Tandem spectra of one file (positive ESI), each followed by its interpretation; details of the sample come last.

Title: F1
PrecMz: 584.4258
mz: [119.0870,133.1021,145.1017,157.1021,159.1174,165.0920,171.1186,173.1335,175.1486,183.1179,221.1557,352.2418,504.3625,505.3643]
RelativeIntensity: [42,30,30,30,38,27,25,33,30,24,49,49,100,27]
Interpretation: By mass alone: 173.1335 C13H17+, 165.0920 C10H13O2+, 159.1174 C12H15+, 157.1021 C12H13+, 145.1017 C11H13+, 133.1021 C10H13+. Eluted at 564 s.

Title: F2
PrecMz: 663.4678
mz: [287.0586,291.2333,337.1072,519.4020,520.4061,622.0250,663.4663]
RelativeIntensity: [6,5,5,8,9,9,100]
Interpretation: Best ion formula, uncertain: C33H68NaO11+. Another ion of the same compound would help confirm this. Eluted at 487 s.

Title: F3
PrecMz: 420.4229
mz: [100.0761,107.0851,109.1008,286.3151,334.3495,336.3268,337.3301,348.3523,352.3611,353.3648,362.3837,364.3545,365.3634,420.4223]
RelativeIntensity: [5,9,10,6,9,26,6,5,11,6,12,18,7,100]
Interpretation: Mass differences fit C5H8 to 352.3611. By mass alone: 109.1008 C8H13+, 107.0851 C8H11+, 100.0761 C5H10NO+. Eluted at 642 s.

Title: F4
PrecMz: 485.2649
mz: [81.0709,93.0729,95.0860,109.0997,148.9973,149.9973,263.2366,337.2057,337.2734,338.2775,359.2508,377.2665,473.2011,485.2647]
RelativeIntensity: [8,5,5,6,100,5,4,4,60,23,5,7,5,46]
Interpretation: [M+Na]+ of C23H43O7P; a weak lead is CCCCCC=CCC=CCCCCCCCC(=O)OCC(O)COP(=O)(O)OCC or something close to it. Eluted at 451 s.
Assigned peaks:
  m/z 485.2647 precursor
  m/z 377.2665 C21H38NaO4+ (loss of C2H5O3P)
  m/z 337.2734 C21H37O3+ (loss of C2H6NaO4P)
  m/z 263.2366 C18H31O+
  m/z 148.9973 C2H7NaO4P+
  m/z 95.0860 C7H11+
  m/z 81.0709 C6H9+
Chance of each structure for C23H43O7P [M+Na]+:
  CCCCCC=CCC=CCCCCCCCC(=O)OCC(O)COP(=O)(O)OCC 0.35
  CCCCCC=CCC=CCCCCCCCC(=O)OCC(O)COP(=O)(OC)OC (in silico) 0.07
  none of these 0.58

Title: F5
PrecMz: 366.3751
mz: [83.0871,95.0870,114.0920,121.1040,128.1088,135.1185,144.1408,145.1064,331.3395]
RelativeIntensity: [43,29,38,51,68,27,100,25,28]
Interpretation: Best ion formula, uncertain: C24H48NO+. This scan alone may not settle the call. Some main peaks are unassigned, so the spectrum may be mixed. Eluted at 620 s.

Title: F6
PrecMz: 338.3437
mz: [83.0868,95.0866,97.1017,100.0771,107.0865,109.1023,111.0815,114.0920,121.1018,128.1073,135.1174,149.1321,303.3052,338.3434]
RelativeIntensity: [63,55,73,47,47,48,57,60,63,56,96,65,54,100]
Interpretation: Likely formula C22H43NO ([M+H]+, ion C22H44NO+). Likely class: Fatty Acyls. Eluted at 585 s.
Assigned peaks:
  m/z 338.3434 precursor
  m/z 303.3052 C22H39+ (loss of H2O + NH3)
  m/z 149.1321 C11H17+ (loss of C11H27NO)
  m/z 135.1174 C10H15+
  m/z 128.1073 C7H14NO+
  m/z 121.1018 C9H13+
  m/z 114.0920 C6H12NO+
  m/z 111.0815 C7H11O+
  m/z 109.1023 C8H13+
  m/z 107.0865 C8H11+
  m/z 97.1017 C7H13+
  m/z 95.0866 C7H11+

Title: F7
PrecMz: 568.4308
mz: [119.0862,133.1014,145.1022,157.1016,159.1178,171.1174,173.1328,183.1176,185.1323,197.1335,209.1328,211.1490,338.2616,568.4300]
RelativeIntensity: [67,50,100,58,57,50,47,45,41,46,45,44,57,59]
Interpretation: By mass alone: 173.1328 C13H17+, 171.1174 C13H15+, 159.1178 C12H15+, 157.1016 C12H13+, 133.1014 C10H13+, 119.0862 C9H11+. Eluted at 580 s.

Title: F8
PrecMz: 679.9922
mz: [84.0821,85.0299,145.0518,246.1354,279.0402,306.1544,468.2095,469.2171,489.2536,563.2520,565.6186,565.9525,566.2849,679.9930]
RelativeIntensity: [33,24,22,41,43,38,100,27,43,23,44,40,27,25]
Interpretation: No confident match or formula. Eluted at 320 s.

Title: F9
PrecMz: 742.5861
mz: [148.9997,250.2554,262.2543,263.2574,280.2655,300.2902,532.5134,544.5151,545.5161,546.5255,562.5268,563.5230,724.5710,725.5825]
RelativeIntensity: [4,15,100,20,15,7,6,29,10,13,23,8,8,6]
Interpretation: Tentatively the lipid HexCer 36:2;O3 (C42H79NO9, [M+H]+). This scan alone may not settle the call. Eluted at 634 s.
Assigned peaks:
  m/z 724.5710 C42H78NO8+ (loss of H2O)
  m/z 546.5255 C36H68NO2+ (loss of C6H12O7)
  m/z 300.2902 C18H38NO2+
  m/z 262.2543 C18H32N+

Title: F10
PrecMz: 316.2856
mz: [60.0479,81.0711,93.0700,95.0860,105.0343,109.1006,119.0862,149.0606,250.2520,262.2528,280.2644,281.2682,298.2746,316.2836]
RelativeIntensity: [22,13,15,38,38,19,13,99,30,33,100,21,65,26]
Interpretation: Likely formula C18H37NO3 ([M+H]+, ion C18H38NO3+). Eluted at 372 s.
Assigned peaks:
  m/z 316.2836 precursor
  m/z 298.2746 C18H36NO2+ (loss of H2O)
  m/z 280.2644 C18H34NO+ (loss of 2 H2O)
  m/z 262.2528 C18H32N+ (loss of 3 H2O)
  m/z 119.0862 C9H11+ (loss of C9H27NO3)
  m/z 109.1006 C8H13+
  m/z 95.0860 C7H11+
  m/z 93.0700 C7H9+
Chance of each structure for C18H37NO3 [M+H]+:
  Prosopine, CC(O)CCCCCCCCCCC1CCC(O)C(CO)N1 0.16
  none of these 0.84

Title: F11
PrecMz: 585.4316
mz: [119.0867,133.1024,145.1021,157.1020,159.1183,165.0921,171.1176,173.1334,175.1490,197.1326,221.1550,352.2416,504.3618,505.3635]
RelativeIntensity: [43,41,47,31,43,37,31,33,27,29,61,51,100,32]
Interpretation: Best ion formula, uncertain: C40H57O3+. Eluted at 565 s.
Assigned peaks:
  m/z 504.3618 C34H48O3+•
  m/z 352.2416 C24H32O2+•
  m/z 221.1550 C14H21O2+
  m/z 197.1326 C15H17+
  m/z 175.1490 C13H19+
  m/z 173.1334 C13H17+
  m/z 171.1176 C13H15+
  m/z 165.0921 C10H13O2+
  m/z 157.1020 C12H13+
  m/z 145.1021 C11H13+
  m/z 133.1024 C10H13+
  m/z 119.0867 C9H11+
Chance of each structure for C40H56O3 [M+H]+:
  Antheraxanthin, CC(C=CC=C(C)C=CC1=C(C)CC(O)CC1(C)C)=CC=CC=C(C)C=CC=C(C)C=CC12OC1(C)CC(O)CC2(C)C 0.14
  capsanthin, CC(C=CC=C(C)C=CC(=O)C1(C)CC(O)CC1(C)C)=CC=CC=C(C)C=CC=C(C)C=CC1=C(C)CC(O)CC1(C)C 0.08
  Flavoxanthin, CC(C=CC=C(C)C=CC1C(C)=CC(O)CC1(C)C)=CC=CC=C(C)C=CC=C(C)C1C=C2C(C)(C)CC(O)CC2(C)O1 0.04
  none of these 0.74

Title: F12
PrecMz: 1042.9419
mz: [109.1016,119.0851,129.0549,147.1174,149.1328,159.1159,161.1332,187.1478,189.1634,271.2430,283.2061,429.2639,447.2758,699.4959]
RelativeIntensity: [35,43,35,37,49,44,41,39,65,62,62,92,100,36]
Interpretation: By mass alone: 161.1332 C12H17+, 149.1328 C11H17+, 147.1174 C11H15+, 129.0549 C6H9O3+, 119.0851 C9H11+, 109.1016 C8H13+. Eluted at 337 s.

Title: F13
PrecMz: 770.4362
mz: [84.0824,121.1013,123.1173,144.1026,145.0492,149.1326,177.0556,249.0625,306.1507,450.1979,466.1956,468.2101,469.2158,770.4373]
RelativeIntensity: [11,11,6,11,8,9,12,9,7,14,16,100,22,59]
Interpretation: By mass alone: 149.1326 C11H17+, 144.1026 C7H14NO2+, 123.1173 C9H15+, 121.1013 C9H13+. Eluted at 317 s.

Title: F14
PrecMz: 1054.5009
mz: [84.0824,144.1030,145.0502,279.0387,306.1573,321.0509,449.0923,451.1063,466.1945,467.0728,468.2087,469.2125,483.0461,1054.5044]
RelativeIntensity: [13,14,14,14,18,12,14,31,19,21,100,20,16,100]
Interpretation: No confident match or formula. Eluted at 324 s.

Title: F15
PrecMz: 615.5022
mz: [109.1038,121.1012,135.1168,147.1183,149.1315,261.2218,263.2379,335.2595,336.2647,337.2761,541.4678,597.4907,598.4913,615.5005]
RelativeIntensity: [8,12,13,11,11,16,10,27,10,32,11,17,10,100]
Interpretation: Composition C39H67O5+; not identified further. Eluted at 596 s.

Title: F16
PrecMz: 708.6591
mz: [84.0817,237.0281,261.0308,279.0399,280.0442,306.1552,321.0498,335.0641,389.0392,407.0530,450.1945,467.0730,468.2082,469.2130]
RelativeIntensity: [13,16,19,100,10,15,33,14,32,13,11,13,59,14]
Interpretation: No annotation. Eluted at 322 s.

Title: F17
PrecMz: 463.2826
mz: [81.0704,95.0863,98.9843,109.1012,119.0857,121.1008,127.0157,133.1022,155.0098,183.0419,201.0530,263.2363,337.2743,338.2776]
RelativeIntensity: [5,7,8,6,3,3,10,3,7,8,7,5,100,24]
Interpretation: [M+H]+ of C23H43O7P; a weak lead is CCCCCC=CCC=CCCCCCCCC(=O)OCC(O)COP(=O)(O)OCC or something close to it. Eluted at 451 s.
Assigned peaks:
  m/z 337.2743 C21H37O3+ (loss of C2H7O4P)
  m/z 201.0530 C5H14O6P+
  m/z 183.0419 C5H12O5P+
  m/z 155.0098 C3H8O5P+
  m/z 127.0157 C2H8O4P+
  m/z 109.1012 C8H13+
  m/z 98.9843 H4O4P+
  m/z 95.0863 C7H11+
  m/z 81.0704 C6H9+
Chance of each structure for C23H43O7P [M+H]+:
  CCCCCC=CCC=CCCCCCCCC(=O)OCC(O)COP(=O)(O)OCC 0.41
  CCCCCC=CCC=CCCCCCCCC(=O)OC(CO)COP(=O)(O)OCC (in silico) 0.05
  none of these 0.54

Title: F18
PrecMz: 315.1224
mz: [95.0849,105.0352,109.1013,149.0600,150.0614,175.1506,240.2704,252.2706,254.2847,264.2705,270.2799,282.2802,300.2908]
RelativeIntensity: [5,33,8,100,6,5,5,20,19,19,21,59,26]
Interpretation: Best ion formula, uncertain: C18H19O5+. Some main peaks are unassigned, so the spectrum may be mixed. Eluted at 386 s.

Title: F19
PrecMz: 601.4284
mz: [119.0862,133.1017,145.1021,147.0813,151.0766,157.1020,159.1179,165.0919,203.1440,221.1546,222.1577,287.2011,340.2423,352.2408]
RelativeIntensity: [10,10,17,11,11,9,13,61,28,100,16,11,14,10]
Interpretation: Best ion formula, uncertain: C40H57O4+. Eluted at 549 s.
Assigned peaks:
  m/z 352.2408 C24H32O2+•
  m/z 287.2011 C19H27O2+
  m/z 221.1546 C14H21O2+
  m/z 203.1440 C14H19O+
  m/z 165.0919 C10H13O2+
  m/z 159.1179 C12H15+
  m/z 157.1020 C12H13+
  m/z 151.0766 C9H11O2+
  m/z 147.0813 C10H11O+
  m/z 145.1021 C11H13+
  m/z 133.1017 C10H13+
  m/z 119.0862 C9H11+

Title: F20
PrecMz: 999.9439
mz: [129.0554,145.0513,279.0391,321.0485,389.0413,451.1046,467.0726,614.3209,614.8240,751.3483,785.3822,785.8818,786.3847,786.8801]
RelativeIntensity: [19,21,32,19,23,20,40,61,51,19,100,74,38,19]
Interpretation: By mass alone: 145.0513 C7H5N4+, 129.0554 C6H9O3+. Eluted at 333 s.

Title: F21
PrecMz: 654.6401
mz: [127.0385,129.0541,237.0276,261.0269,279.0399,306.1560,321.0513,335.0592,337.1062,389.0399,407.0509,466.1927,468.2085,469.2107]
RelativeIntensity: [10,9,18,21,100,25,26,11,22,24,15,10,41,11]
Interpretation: No confident match or formula. Eluted at 331 s.

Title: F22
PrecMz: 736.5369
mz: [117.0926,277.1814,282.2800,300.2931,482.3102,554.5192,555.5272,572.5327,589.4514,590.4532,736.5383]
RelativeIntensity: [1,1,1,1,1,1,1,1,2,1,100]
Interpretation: Composition C40H75NNaO9+; not identified further. Another ion of the same compound would help confirm this. Eluted at 596 s.

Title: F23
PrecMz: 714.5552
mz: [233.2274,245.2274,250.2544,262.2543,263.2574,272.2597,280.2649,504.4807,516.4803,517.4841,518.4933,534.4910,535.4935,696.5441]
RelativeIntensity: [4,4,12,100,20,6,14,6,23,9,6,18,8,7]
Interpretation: Tentatively the lipid HexCer 34:2;O3 (C40H75NO9, [M+H]+). Eluted at 597 s.
Assigned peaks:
  m/z 696.5441 C40H74NO8+ (loss of H2O)
  m/z 534.4910 C34H64NO3+ (loss of C6H12O6)
  m/z 518.4933 C34H64NO2+ (loss of C6H12O7)
  m/z 516.4803 C34H62NO2+ (loss of C6H14O7)
  m/z 280.2649 C18H34NO+
  m/z 272.2597 C16H34NO2+
  m/z 262.2543 C18H32N+
  m/z 250.2544 C17H32N+
  m/z 233.2274 C17H29+

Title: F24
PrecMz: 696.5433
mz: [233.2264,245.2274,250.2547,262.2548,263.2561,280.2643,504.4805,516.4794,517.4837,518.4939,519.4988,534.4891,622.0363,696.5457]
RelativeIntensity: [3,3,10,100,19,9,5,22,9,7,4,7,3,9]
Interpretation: Best ion formula, uncertain: C40H74NO8+. Another ion of the same compound would help confirm this. Eluted at 599 s.

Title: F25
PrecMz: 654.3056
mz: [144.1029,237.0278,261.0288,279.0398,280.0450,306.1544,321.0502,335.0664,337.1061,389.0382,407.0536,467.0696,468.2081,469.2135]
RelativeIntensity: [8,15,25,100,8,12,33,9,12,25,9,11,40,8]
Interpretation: By mass alone: 144.1029 C7H14NO2+. Eluted at 329 s.

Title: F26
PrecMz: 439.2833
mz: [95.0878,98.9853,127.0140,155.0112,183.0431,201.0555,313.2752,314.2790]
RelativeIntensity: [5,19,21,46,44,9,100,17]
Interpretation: Likely formula C21H43O7P ([M+H]+, ion C21H44O7P+). Another ion of the same compound would help confirm this. Eluted at 477 s.
Assigned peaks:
  m/z 313.2752 C19H37O3+ (loss of C2H7O4P)
  m/z 155.0112 C3H8O5P+
  m/z 98.9853 H4O4P+

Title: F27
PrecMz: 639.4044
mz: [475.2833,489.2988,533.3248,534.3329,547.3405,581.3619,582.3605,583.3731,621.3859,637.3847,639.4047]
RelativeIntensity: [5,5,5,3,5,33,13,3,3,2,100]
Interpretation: Best ion formula, uncertain: C40H56NaO5+. Another ion of the same compound would help confirm this. Eluted at 518 s.
Assigned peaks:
  m/z 639.4047 precursor
  m/z 533.3248 C32H46NaO5+ (loss of C8H10)

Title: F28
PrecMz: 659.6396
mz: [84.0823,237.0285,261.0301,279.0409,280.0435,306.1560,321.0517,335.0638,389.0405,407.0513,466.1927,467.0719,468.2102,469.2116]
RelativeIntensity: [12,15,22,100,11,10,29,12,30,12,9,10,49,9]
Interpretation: No confident match or formula. Eluted at 316 s.

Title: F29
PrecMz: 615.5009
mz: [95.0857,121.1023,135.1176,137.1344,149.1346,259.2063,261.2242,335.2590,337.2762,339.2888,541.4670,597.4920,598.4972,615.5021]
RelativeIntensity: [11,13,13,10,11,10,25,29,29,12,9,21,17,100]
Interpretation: Mass differences fit H2O to 597.4920. By mass alone: 135.1176 C10H15+, 95.0857 C7H11+. Eluted at 628 s.

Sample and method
Source given for the study: food metagenome
Mass spectrometer: maXis
Study design: Untargeted metabolomics survey of many fruits, vegetables and herbs as part of the Global FoodOmics project. Each food item is extracted with ethanol and profiled by LC-MS/MS, with solvent blanks between samples.
Preparation in this study: Standard ethanol extraction; C18 reversed-phase UHPLC; Bruker maXis Impact Q-TOF, positive polarity LC-MS/MS.
This injection: material: mini orange bell pepper; method: C18 RP-UHPLC, positive mode LC-MS/MS, Bruker maXis Impact; extract: ethanol
Data set: GFOP - Food - Plate2 fruit vegetable
Tags: Global FoodOmics, GFOP, Food, fruit, vegetable, microbiome
